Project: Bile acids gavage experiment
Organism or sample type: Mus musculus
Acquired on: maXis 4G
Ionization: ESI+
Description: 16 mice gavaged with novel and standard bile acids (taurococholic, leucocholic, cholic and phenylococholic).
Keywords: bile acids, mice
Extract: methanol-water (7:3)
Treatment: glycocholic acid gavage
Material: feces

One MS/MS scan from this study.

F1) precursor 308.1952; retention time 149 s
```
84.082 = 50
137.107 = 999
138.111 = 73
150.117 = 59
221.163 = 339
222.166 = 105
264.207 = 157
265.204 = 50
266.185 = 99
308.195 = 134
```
Ion C16H26N3O3+, likely [M+H]+ of C16H25N3O3; structure open. This scan alone may not settle the call.
Fragment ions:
  84.082 C5H10N+
  137.107 C8H13N2+
  264.207 C15H26N3O+ (CO2 lost)
  308.195 C16H26N3O3+ precursor
